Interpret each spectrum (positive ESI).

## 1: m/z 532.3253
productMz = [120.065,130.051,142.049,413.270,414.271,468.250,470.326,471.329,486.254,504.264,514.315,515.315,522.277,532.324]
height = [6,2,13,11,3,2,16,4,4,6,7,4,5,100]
label = ["C4H10NO3+","C5H8NO3+","","","","","C27H45NNaO4+ (CH2O3 lost)","","","","C28H45NNaO6+ (H2O lost)","","","C28H47NNaO7+ precursor"]
Result: Likely Thr-CA, CC(O)C(NC(=O)CCC(C)C1CCC2C3C(O)CC4CC(O)CCC4(C)C3CC(O)C12C)C(=O)O or a close isomer (C28H47NO7, [M+Na]+). Retention time: 4.2 min.

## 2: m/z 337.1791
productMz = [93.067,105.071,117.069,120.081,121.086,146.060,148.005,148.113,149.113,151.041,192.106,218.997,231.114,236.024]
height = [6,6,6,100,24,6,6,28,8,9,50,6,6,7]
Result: Candidate ion formulas, none certain: C14H29N2O5S+, score 0.14. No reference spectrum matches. Retention time: 4.3 min.

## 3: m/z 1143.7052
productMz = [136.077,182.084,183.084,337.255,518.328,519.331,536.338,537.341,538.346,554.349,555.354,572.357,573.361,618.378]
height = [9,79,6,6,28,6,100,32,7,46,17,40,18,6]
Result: Ion formula C66H99N2O14+; adduct and structure open. Much of the strong signal is not assigned to this ion. Retention time: 4.6 min.

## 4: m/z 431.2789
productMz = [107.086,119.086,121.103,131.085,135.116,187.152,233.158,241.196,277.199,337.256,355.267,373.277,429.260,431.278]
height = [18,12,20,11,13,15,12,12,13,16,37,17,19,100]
label = ["C8H11+","","C9H13+","","","","C15H21O2+ (C9H19NaO3 lost)","","C21H25+ (C3H15NaO5 lost)","","C24H35O2+ (H5NaO3 lost)","","","C24H40NaO5+ precursor"]
Result: Ion formula probably C24H40NaO5+. Retention time: 4.8 min.

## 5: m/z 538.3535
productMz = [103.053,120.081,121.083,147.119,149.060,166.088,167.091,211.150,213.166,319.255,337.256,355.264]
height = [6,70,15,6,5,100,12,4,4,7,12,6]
label = ["C8H7+","C8H10N+","","C11H15+","C9H9O2+","C9H12NO2+","","C16H19+","C16H21+","","C24H33O+","C24H35O2+ (C9H13NO3 lost)"]
Result: Ion formula probably C33H48NO5+. Class: Steroids and steroid derivatives. This scan alone may not settle the call. Retention time: 5.3 min.

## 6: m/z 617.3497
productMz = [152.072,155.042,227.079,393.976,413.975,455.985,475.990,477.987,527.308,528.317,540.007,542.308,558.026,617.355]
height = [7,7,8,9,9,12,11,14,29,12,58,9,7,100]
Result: Ion formula probably C35H50N2NaO6+. This scan alone may not settle the call. Retention time: 5.1 min.

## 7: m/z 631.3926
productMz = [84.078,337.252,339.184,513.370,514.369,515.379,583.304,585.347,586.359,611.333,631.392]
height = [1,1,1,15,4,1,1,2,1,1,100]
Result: Ion formula probably C33H56N2NaO8+. This ion alone may not settle the call. Retention time: 4.8 min.

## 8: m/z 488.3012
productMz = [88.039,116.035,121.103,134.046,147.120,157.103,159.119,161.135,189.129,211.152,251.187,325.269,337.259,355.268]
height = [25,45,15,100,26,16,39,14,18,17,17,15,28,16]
label = ["C3H6NO2+","C4H6NO3+","C9H13+","C4H8NO4+","","C12H13+","C12H15+","C12H17+","C13H17O+","","C12H27O5+","","","C24H35O2+ (C4H7NO4 lost)"]
Result: C28H42NO6+; most likely C28H45NO8 as [M+H-2H2O]+. No structure assigned. Class: Steroids and steroid derivatives. Retention time: 4.1 min.
Structure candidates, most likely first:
  0.14 Asp-bMCA, CC(CCC(=O)NC(CC(=O)O)C(=O)O)C1CCC2C3C(O)C(O)C4CC(O)CCC4(C)C3CCC12C as [M+H-2H2O]+ (in silico)
  0.05 7-oxoasparaginolithocholic acid, CC(CCC(=O)NC(CC(=O)O)C(=O)O)C1CCC2C3C(=O)CC4CC(O)CCC4(C)C3CCC12C as [M+H-H2O]+
  0.81 none of these

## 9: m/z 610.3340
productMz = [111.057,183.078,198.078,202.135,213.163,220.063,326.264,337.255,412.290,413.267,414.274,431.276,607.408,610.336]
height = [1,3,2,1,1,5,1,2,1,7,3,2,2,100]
label = ["","C11H12NaO+","C9H12NO4+","","","C11H10NO4+","","","","","","","","C33H49NNaO8+ precursor"]
Result: Tentatively Ldopa-ca, CC(CCC(=O)NC(Cc1ccc(O)c(O)c1)C(=O)O)C1CCC2C3C(O)CC4CC(O)CCC4(C)C3CC(O)C12C or a related isomer (C33H49NO8, [M+Na]+). Class: Steroids and steroid derivatives. Retention time: 4.3 min.
Structure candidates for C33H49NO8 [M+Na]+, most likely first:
  0.06 Ldopa-ca, CC(CCC(=O)NC(Cc1ccc(O)c(O)c1)C(=O)O)C1CCC2C3C(O)CC4CC(O)CCC4(C)C3CC(O)C12C
  0.04 LDOPA-gMCA, CC(CCC(=O)NC(Cc1ccc(O)c(O)c1)C(=O)O)C1CCC2C3C(O)C(O)C4CC(O)CCC4(C)C3CCC12C (in silico)
  0.90 none of these

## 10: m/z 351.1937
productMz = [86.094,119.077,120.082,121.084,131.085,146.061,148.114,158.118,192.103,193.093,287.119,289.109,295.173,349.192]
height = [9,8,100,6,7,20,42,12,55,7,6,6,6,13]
label = ["","","C8H10N+","","C10H11+","C9H8NO+","C10H14N+","C8H16NO2+ (C10H11NO3 lost)","C11H14NO2+ (C7H13NO3 lost)","","","","",""]
Result: C18H27N2O5+; most likely C18H26N2O5 as [M+H]+. No structure assigned. Retention time: 4.7 min.

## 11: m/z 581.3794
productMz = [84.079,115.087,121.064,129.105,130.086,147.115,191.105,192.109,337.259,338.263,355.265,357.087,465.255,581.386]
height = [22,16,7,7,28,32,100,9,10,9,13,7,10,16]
label = ["C5H10N+","C5H11N2O+","C8H9O+","","C6H12NO2+","C6H15N2O2+","","","C17H37O6+","","","","C25H37O8+ (C6H16N2 lost)","C31H53N2O8+ precursor"]
Result: Ion formula probably C31H53N2O8+. Retention time: 4.1 min.

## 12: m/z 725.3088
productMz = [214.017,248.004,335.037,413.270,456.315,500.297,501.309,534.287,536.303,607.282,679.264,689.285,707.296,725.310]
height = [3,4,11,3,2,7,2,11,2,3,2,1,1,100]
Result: Losses from the precursor: H2O to 707.296, 2 H2O to 689.285, C2H6O to 679.264. Candidate ion formulas, none certain: C41H45N2O10+, score 0.17; C29H49N4O17+, score 0.09. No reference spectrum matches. Retention time: 4.7 min.

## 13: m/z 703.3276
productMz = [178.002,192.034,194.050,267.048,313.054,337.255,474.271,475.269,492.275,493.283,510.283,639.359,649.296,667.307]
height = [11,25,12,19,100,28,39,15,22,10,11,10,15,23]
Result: Losses from the precursor: 2 H2O to 667.307, 3 H2O to 649.296. No confident formula. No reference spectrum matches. Retention time: 4.7 min.

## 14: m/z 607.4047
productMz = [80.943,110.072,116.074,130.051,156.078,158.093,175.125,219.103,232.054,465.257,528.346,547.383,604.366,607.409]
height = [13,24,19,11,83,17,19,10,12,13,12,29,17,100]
label = ["","C5H8N3+","","C5H8NO3+","C6H10N3O2+","C6H12N3O2+","C11H15N2+","C13H15O3+","","C24H37N2O7+ (C8H18N2 lost)","C30H46N3O5+ (C2H9NO2 lost)","","","C32H55N4O7+ precursor"]
Result: Ion formula probably C32H55N4O7+. This scan alone may not settle the call. Retention time: 4.2 min.

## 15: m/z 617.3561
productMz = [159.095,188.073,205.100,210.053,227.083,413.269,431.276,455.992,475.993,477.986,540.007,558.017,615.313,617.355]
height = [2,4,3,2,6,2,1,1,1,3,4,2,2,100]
label = ["","C11H10NO2+","","C11H9NNaO2+","","","","","","","","","","C35H50N2NaO6+ precursor"]
Result: Likely Trp-CA, CC(CCC(=O)NC(Cc1c[nH]c2ccccc12)C(=O)O)C1CCC2C3C(O)CC4CC(O)CCC4(C)C3CC(O)C12C or a close isomer (C35H50N2O6, [M+Na]+). Class: Steroids and steroid derivatives. Retention time: 5.2 min.
Structure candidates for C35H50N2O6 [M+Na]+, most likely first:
  0.17 Trp-CA, CC(CCC(=O)NC(Cc1c[nH]c2ccccc12)C(=O)O)C1CCC2C3C(O)CC4CC(O)CCC4(C)C3CC(O)C12C
  0.83 none of these

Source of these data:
MS platform: maXis
Run details: material: synthetic conjugated bile acid mixture (bile acids CA, CDCA, DCA, HDCA, UDCA, muricholic acids with amino acids); method: maXis Q-ToF LC-MS/MS; run type: standard
Data set: Synthetic Conjugated Bile Acid Mixtures qtof
Keywords: bile acids, synthesis, standards
MassIVE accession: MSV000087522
